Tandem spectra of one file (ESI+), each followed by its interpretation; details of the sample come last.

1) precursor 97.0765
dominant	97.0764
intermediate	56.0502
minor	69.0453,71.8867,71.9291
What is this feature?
Ion formula probably C5H9N2+. Eluted at 488 s.
Peak assignments: 97.0764 = C5H9N2+ (precursor); 69.0453 = C3H5N2+; 56.0502 = C3H6N+

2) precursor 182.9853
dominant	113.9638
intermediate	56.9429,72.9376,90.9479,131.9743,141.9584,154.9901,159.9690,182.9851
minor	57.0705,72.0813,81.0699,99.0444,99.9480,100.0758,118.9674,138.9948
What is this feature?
Reads as inorganic or metal-containing ion. Eluted at 491 s.

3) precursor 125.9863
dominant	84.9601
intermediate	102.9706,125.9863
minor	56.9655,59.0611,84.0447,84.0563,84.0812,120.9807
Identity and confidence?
Reads as calcium adduct ion (CaC3H4NO2+). Eluted at 492 s.

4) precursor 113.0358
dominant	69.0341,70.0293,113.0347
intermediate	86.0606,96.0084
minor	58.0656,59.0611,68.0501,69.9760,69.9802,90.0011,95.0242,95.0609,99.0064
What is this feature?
Tentatively Uracil, O=c1cc[nH]c(=O)[nH]1 (C4H4N2O2, [M+H]+). Eluted at 484 s.
Peak assignments: 113.0347 = C4H5N2O2+ (precursor); 96.0084 = C4H2NO2+; 95.0242 = C4H3N2O+; 70.0293 = C3H4NO+
Ranked candidates for C4H4N2O2 [M+H]+: Uracil, O=c1cc[nH]c(=O)[nH]1: 0.51; something else: 0.49

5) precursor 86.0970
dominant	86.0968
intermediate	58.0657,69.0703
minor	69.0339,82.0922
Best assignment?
C5H12N+; most likely C5H11N as [M+H]+. No structure assigned. Eluted at 490 s.
Peak assignments: 86.0968 = C5H12N+ (precursor); 69.0703 = C5H9+; 58.0657 = C3H8N+
Ranked candidates for C5H11N [M+H]+: Piperidine, C1CCNCC1: 0.40; 3-methylbutan-1-imine, CC(C)CC=N: 0.10; 2-methylbutan-1-imine, CCC(C)C=N: 0.04; something else: 0.46

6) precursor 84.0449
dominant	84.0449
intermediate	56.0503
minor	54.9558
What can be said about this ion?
Ion formula probably C4H6NO+. Eluted at 483 s.
Peak assignments: 84.0449 = C4H6NO+ (precursor); 56.0503 = C3H6N+

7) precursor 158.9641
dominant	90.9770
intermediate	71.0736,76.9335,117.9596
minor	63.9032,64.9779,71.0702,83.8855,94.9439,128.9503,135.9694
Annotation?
Reads as inorganic or metal-containing ion. Eluted at 496 s.

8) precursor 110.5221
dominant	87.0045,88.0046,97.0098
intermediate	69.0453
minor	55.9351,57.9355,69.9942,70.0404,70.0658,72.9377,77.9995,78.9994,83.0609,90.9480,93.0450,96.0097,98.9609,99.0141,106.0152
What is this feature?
Unassigned. Eluted at 499 s.

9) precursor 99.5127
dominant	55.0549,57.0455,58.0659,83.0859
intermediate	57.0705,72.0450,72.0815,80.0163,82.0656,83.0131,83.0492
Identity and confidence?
Unassigned. Eluted at 496 s.

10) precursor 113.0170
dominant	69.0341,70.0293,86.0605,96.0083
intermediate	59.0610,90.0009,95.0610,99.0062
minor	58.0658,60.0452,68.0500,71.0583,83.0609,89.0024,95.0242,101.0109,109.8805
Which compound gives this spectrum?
Unknown. Eluted at 492 s.

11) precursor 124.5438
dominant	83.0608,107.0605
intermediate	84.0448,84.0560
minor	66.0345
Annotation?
No confident match or formula. Eluted at 494 s.

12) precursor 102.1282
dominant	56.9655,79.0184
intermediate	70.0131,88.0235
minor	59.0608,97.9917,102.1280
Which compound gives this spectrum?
Ion formula probably C6H16N+. The call may need more than this one scan. Much of the strong signal is not assigned to this ion. Eluted at 487 s.

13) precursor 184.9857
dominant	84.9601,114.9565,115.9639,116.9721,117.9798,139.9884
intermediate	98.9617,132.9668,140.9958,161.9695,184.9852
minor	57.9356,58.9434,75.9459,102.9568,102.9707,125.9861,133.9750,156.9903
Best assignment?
Reads as inorganic or metal-containing ion. Eluted at 491 s.

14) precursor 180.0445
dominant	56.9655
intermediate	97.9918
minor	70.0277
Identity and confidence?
Reads as calcium adduct ion (CaC6H10N3O+). A better scan would help confirm this. Eluted at 497 s.

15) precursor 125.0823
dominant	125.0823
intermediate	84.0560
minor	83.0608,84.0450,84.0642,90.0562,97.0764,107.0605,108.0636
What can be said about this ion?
Small ions: 97.0764 C5H9N2+, 84.0450 C4H6NO+, 83.0608 C4H7N2+. Eluted at 485 s.

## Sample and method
MS platform: Q Exactive Plus
Study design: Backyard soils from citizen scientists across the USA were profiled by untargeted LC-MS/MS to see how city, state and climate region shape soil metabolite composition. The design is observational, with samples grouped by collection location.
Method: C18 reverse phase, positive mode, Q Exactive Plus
Run type: blank
Data set: Universtiy of Oklahoma USA soils 2019
MassIVE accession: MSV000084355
